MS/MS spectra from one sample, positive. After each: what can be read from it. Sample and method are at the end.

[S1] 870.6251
strong (>30%): 685.614 [C45H81O4+ loss of C3H8NO6P] 870.628 [C48H89NO10P+ precursor]
medium (5-30%): 812.618
Assignment: Tentatively the lipid PS 42:3 (C48H88NO10P, [M+H]+). (p = 0.51). Eluted at 426 s.

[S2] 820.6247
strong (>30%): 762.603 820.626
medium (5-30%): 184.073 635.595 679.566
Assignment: Best ion formula, uncertain: C48H87NO7P+. Eluted at 429 s.

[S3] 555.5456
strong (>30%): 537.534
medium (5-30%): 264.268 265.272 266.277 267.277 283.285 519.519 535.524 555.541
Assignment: Tentative formulas, best first: C34H71N2O3+ (46% of fragment height). The first would be C34H70N2O3 as [M+H]+. If C34H71N2O3+: peaks explained: 537.534 C34H69N2O2+, 264.268 C18H34N+. Losses from the precursor: H2O to 537.534. Eluted at 430 s.

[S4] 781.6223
strong (>30%): 781.614 [C43H87N2NaO6P+ precursor]
medium (5-30%): 390.311 391.310 392.302 601.575 640.568 722.546 [C40H78NNaO6P+ loss of C3H9N]
weak (<5%): 264.267 265.275 389.306 393.276 574.564 592.576 598.549 600.564 603.582 606.564 [C42H72NO+ loss of CH15NNaO5P] 619.585 638.554 [C42H72NO3+ loss of CH15NNaO3P] 639.559 639.587 [C40H80O3P+ loss of C3H7N2NaO3] 763.622
Assignment: C43H87N2NaO6P+; most likely C43H87N2O6P as [M+Na]+. No structure assigned. Likely class: Sphingolipids. (p = 0.87). Eluted at 431 s.

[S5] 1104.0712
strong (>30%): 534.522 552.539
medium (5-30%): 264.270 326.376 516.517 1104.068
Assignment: Best ion formula, uncertain: C70H139N2O6+. Some main peaks are unassigned, so the spectrum may be mixed. Eluted at 431 s.

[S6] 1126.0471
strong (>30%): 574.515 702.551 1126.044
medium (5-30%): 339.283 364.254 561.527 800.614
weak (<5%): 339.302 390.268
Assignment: Best ion formula, uncertain: C70H138N2NaO6+. This ion alone may not settle the call. Eluted at 431 s.

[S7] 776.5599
strong (>30%): 385.276 776.564 [C45H79NO7P+ precursor]
medium (5-30%): 392.294 635.542 [C43H71O3+ loss of C2H8NO4P]
weak (<5%): 307.300 [C21H39O+] 508.286 758.551 [C45H77NO6P+ loss of H2O]
Assignment: Tentatively the lipid PE O-40:7 (C45H78NO7P, [M+H]+). (p = 0.51). Eluted at 433 s.

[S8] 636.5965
strong (>30%): 262.252 [C18H32N+] 600.573 [C40H74NO2+ loss of 2 H2O] 618.586 [C40H76NO3+ loss of H2O]
medium (5-30%): 250.253 [C17H32N+] 336.260 337.267 338.270 [C20H36NO3+] 339.288 [C21H39O3+] 524.300 572.577 [C39H74NO+ loss of CH2O2 + H2O] 578.579 578.602 580.350 588.579 601.512 619.518
weak (<5%): 280.274 338.287
Assignment: Tentatively the lipid Cer 40:2;O3 (C40H77NO4, [M+H]+). (p = 0.54). Eluted at 443 s.

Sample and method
Organism or sample type: Mus musculus
Strain: C57BL/6
Material: sciatic nerve
Treatment: high-fat diet, diet reversed to control
Time: 24 weeks of age
Project: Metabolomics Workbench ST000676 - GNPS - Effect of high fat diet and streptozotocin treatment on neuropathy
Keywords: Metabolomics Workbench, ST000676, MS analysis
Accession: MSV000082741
